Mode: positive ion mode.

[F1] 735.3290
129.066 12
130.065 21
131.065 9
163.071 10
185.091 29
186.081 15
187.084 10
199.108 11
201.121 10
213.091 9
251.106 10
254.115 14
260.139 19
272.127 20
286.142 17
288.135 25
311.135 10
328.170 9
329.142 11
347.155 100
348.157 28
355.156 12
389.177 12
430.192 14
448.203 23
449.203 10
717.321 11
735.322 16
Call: By mass alone: 130.065 C9H8N+. Often a marker: 130.065 (indole methylene); isomers are possible. Tentative formulas, best first: C40H51N2O9S+, score 0.09. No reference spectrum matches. Observed at 181 s.

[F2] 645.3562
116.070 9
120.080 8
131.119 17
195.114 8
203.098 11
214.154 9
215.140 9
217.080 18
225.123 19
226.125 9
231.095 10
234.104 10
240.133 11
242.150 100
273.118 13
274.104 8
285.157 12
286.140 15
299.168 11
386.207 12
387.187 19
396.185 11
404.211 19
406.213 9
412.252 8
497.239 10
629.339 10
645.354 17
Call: By mass alone: 120.080 C8H10N+, 116.070 C5H10NO2+. No formula scored well. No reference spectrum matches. Observed at 182 s.

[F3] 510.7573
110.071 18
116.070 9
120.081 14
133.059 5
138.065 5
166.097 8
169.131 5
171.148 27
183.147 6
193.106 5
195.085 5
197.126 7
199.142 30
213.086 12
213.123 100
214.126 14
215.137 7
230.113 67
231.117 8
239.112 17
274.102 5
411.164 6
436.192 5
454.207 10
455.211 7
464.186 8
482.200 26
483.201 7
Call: By mass alone: 120.081 C8H10N+, 116.070 C5H10NO2+. No formula scored well. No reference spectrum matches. Observed at 182 s.

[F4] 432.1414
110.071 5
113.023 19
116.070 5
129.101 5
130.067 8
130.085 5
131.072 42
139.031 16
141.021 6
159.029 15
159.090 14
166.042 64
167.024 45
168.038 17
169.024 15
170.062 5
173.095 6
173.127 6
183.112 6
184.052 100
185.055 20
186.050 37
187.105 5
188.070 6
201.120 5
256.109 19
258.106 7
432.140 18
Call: Losses from the precursor: C6H8O6 to 256.109. Likely formula C19H26ClNO8 ([M+H]+, ion C19H27ClNO8+). Likely class: Organooxygen compounds. Estimated probability 0.88. Observed at 186 s.
Ranked candidates for C19H26ClNO8 [M+H]+: CC(NC(C)(C)COC1OC(C(=O)O)C(O)C(O)C1O)C(=O)c1cccc(Cl)c1 (in silico) (16%) | CC1NC(C)(C)COC1(OC1OC(C(=O)O)C(O)C(O)C1O)c1cccc(Cl)c1 (16%) | not listed (68%)

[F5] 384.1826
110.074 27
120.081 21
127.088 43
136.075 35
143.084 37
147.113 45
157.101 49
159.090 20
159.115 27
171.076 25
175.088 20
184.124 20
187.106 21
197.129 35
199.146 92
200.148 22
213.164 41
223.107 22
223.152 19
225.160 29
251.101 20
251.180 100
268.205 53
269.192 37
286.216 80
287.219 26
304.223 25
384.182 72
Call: By mass alone: 171.076 C7H11N2O3+, 157.101 C12H13+, 120.081 C8H10N+. Often a marker: 120.081 (phenylalanine immonium); isomers are possible. No formula scored well. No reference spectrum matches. Observed at 190 s.

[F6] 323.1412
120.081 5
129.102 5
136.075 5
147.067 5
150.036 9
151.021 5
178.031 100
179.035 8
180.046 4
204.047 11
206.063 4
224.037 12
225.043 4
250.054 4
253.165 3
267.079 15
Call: Losses from the precursor: C4H8 to 267.079. Likely formula C16H22N2O3S ([M+H]+, ion C16H23N2O3S+). Estimated probability 0.76. Observed at 190 s.

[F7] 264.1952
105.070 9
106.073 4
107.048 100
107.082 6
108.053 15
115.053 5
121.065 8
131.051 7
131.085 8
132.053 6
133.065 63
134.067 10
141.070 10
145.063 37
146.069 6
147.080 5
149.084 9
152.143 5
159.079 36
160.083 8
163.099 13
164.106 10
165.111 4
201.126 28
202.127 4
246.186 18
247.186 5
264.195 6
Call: [M+H]+ of C16H25NO2, probably Desvenlafaxine, CN(C)CC(c1ccc(O)cc1)C1(O)CCCCC1. Likely class: Organooxygen compounds. Estimated probability 0.83. Observed at 192 s.
Ranked candidates for C16H25NO2 [M+H]+: Desvenlafaxine, CN(C)CC(c1ccc(O)cc1)C1(O)CCCCC1 (83%) | not listed (17%)

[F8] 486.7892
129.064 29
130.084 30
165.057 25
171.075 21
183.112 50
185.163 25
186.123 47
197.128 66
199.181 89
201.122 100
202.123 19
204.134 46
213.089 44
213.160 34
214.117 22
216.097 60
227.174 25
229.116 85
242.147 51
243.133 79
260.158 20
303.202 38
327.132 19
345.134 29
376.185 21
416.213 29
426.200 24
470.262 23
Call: No formula scored well. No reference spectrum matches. Observed at 194 s.

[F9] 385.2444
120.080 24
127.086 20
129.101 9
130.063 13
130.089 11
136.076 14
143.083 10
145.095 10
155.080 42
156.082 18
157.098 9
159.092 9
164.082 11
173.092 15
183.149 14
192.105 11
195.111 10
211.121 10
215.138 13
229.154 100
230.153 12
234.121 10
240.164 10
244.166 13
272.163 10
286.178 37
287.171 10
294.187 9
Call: Tentative composition C18H33N4O5+. Estimated probability 0.80. Observed at 196 s.

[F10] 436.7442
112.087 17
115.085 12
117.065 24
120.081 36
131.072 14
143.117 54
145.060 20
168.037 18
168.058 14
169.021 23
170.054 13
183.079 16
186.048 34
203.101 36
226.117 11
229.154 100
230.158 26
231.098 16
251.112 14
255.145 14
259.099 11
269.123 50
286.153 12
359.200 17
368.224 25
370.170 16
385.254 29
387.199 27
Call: By mass alone: 145.060 C5H9N2O3+, 120.081 C8H10N+, 117.065 C4H9N2O2+, 115.085 C5H11N2O+. Often a marker: 120.081 (phenylalanine immonium); isomers are possible. No formula scored well. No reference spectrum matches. Observed at 197 s.

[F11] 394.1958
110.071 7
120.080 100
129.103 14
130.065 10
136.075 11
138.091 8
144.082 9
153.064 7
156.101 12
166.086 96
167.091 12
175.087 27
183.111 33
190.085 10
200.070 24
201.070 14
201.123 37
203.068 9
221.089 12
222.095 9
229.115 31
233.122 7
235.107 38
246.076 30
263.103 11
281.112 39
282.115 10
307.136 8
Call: Likely formula C19H27N3O6 ([M+H]+, ion C19H28N3O6+). Estimated probability 0.99. Observed at 206 s.
Ranked candidates for C19H27N3O6 [M+H]+: Leu-Asp-Phe, CC(C)CC(N)C(=O)NC(CC(=O)O)C(=O)NC(Cc1ccccc1)C(=O)O (20%) | Ile-Asp-Phe, CCC(C)C(N)C(=O)NC(CC(=O)O)C(=O)NC(Cc1ccccc1)C(=O)O (12%) | not listed (68%)

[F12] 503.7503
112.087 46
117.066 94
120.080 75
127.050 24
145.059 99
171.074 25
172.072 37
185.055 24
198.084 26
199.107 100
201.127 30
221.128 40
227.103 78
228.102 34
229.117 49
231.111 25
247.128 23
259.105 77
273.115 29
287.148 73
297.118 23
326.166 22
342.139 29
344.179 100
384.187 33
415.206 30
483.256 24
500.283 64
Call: By mass alone: 145.059 C5H9N2O3+, 120.080 C8H10N+. Often a marker: 120.080 (phenylalanine immonium); isomers are possible. No formula scored well. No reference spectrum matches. Observed at 207 s.

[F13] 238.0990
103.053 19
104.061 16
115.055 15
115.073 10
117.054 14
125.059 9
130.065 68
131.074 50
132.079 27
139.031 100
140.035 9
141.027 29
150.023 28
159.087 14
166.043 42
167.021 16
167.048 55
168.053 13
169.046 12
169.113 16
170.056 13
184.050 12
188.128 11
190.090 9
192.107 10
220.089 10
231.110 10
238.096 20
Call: The ion is C13H17ClNO+. Estimated probability 1.00. Observed at 210 s.
Ranked candidates for C13H18ClNO2 [M+H-H2O]+: Radafaxine, CC1NC(C)(C)COC1(O)c1cccc(Cl)c1 (30%) | hydroxybupropion, CC(NC(C)(C)CO)C(=O)c1cccc(Cl)c1 (21%) | not listed (49%)

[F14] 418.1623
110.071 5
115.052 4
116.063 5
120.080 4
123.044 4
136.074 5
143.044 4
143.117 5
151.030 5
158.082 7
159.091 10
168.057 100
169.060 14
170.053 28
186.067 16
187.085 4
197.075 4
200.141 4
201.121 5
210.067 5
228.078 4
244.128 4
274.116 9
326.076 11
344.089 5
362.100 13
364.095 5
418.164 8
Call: Losses from the precursor: C4H8 to 362.100. [M+H]+ of C19H28ClNO7; a weak lead is CC(NC(C)(C)C)C(OC1OC(C(=O)O)C(O)C(O)C1O)c1cccc(Cl)c1 or something close to it. Likely class: Organooxygen compounds. Estimated probability 0.70. Observed at 218 s.
Ranked candidates for C19H28ClNO7 [M+H]+: CC(NC(C)(C)C)C(OC1OC(C(=O)O)C(O)C(O)C1O)c1cccc(Cl)c1 (70%) | CC(C(O)c1cccc(Cl)c1)N(C1OC(C(=O)O)C(O)C(O)C1O)C(C)(C)C (5%) | not listed (25%)

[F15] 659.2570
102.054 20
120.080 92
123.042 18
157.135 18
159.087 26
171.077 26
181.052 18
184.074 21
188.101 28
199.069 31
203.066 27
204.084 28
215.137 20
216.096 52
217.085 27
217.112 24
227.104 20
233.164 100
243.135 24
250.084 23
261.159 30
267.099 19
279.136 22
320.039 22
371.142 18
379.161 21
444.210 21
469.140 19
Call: By mass alone: 120.080 C8H10N+, 102.054 C4H8NO2+. Often a marker: 120.080 (phenylalanine immonium); isomers are possible. No formula scored well. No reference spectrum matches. Observed at 218 s.

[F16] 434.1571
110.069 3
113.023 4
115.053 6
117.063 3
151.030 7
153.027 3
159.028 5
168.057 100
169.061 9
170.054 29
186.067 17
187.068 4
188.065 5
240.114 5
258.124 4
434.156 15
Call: Tentative composition C19H29ClNO8+. Estimated probability 0.70. Observed at 220 s.

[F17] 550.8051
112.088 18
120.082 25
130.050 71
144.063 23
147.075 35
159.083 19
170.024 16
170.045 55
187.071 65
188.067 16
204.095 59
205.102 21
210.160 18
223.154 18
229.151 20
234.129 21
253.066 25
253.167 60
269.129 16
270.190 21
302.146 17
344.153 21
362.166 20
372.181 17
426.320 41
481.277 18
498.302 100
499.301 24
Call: By mass alone: 147.075 C5H11N2O3+, 130.050 C5H8NO3+. No formula scored well. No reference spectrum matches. Observed at 223 s.

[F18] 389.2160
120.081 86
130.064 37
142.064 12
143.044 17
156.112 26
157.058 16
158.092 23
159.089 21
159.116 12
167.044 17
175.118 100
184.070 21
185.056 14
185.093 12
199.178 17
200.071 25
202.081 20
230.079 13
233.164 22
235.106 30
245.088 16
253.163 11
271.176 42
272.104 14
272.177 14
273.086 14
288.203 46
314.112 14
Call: By mass alone: 159.116 C12H15+, 143.044 C5H7N2O3+, 130.064 C9H8N+, 120.081 C8H10N+. Often a marker: 130.064 (indole methylene), 120.081 (phenylalanine immonium); isomers are possible. No formula scored well. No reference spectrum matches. Observed at 225 s.

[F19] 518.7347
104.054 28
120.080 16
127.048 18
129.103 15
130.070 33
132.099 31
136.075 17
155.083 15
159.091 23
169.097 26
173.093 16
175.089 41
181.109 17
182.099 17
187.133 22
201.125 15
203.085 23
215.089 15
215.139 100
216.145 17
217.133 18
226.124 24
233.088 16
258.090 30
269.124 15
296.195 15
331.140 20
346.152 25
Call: By mass alone: 159.091 C10H11N2+, 129.103 C6H13N2O+, 120.080 C8H10N+. Often a marker: 159.091 (tryptophan immonium), 120.080 (phenylalanine immonium); isomers are possible. No formula scored well. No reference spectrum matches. Observed at 230 s.

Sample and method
The study covers: Homo sapiens, Rattus norvegicus
Acquired on: maXis
Preparation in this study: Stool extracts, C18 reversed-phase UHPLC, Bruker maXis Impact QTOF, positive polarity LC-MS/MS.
Material: stool
Method: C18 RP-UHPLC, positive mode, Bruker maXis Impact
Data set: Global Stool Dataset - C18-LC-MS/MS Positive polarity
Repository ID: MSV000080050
